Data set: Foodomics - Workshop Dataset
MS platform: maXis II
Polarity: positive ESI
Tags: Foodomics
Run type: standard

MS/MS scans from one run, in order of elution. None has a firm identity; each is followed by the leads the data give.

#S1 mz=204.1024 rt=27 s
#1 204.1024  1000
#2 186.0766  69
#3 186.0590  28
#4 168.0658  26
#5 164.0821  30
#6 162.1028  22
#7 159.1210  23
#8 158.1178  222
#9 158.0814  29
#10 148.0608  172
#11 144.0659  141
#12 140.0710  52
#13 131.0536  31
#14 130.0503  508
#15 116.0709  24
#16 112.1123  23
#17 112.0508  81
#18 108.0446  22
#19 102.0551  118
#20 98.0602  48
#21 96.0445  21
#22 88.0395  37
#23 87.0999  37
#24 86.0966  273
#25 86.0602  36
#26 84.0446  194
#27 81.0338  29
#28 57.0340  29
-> Ion formula probably C12H14NO2+. The call may need more than this one scan.

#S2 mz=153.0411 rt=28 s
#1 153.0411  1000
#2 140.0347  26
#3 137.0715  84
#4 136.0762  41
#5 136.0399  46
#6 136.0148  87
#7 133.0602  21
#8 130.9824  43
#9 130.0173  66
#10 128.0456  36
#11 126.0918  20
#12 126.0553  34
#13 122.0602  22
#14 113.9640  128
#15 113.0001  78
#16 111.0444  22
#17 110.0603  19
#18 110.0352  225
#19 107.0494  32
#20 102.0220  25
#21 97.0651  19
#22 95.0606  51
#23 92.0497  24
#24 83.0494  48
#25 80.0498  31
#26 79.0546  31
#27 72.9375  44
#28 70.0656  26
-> Losses from the precursor: NH3 to 136.0148, HNCO to 110.0352. C5H5N4O2+; most likely C5H4N4O2 as [M+H]+. No structure assigned.

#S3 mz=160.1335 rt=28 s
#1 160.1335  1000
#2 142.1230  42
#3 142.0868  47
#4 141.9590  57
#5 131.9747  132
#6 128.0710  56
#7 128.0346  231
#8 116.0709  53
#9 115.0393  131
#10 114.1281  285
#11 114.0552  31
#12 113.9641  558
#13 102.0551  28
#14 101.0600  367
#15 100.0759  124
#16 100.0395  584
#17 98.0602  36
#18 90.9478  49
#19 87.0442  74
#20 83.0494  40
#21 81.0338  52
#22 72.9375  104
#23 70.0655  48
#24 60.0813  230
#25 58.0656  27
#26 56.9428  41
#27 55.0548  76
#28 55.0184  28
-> Losses from the precursor: CH2O2 to 114.1281, C3H9N to 101.0600. Ion formula probably C8H18NO2+.

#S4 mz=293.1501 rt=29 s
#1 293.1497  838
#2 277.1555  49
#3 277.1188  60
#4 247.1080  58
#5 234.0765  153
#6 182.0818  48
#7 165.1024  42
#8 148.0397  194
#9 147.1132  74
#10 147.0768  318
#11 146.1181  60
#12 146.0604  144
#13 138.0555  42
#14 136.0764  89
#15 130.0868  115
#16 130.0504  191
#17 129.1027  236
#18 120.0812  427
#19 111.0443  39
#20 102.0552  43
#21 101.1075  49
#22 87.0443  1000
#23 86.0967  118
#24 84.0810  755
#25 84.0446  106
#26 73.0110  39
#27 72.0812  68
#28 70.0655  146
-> Losses from the precursor: C3H9N to 234.0765. Ion formula probably C15H21N2O4+.

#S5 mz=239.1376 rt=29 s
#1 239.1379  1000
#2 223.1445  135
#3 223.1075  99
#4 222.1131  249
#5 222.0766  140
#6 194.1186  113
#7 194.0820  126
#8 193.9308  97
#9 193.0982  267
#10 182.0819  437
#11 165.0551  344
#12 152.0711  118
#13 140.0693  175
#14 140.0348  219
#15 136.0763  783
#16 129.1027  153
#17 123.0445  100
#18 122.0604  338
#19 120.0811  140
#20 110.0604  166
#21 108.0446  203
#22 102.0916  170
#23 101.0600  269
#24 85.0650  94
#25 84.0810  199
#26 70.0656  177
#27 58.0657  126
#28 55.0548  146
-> Ion formula probably C10H20N2NaO3+. The call may need more than this one scan.

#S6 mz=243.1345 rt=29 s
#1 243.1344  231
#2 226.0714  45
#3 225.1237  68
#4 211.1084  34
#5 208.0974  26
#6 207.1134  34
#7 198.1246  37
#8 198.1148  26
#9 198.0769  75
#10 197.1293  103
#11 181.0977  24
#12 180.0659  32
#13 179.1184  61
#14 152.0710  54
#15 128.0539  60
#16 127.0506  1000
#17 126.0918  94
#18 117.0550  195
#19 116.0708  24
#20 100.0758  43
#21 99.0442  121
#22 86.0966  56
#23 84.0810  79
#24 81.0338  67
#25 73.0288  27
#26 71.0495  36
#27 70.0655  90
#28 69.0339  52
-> Losses from the precursor: CH2O2 to 197.1293. C11H19N2O4+; most likely C11H18N2O4 as [M+H]+. No structure assigned.
Chance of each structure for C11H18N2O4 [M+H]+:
- CC1=CN(C2CC(O)C(CO)O2)C(=O)NC1C (0.11)
- none of these (0.89)

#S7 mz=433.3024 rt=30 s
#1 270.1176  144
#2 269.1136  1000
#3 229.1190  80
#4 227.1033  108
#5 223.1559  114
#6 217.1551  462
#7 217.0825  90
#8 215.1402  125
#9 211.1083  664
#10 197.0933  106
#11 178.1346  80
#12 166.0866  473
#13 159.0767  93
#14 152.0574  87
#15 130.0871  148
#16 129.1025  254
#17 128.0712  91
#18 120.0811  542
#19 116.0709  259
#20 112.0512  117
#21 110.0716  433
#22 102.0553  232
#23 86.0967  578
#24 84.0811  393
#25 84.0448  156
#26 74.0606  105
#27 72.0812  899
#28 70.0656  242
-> The ion is C20H41N4O6+.
Chance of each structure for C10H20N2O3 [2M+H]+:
- Valylvaline, CC(C)C(N)C(=O)NC(C(=O)O)C(C)C (0.30)
- none of these (0.70)

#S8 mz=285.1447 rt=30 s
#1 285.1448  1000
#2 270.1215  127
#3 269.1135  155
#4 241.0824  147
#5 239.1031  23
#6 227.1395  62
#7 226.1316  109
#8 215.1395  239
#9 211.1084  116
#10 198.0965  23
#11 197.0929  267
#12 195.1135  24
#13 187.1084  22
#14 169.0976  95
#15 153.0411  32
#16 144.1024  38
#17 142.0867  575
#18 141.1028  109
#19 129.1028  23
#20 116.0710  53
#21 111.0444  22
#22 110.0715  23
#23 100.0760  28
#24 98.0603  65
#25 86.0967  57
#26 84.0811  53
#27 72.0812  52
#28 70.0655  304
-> Likely Palythene, CC=CN=C1CC(O)(CO)CC(NCC(=O)O)=C1OC (C13H20N2O5, [M+H]+).
Chance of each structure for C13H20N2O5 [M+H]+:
- Palythene, CC=CN=C1CC(O)(CO)CC(NCC(=O)O)=C1OC (0.71)
- COC1=C(NCC(=O)O)CCCCCC1=NCC(=O)O (0.04)
- none of these (0.25)
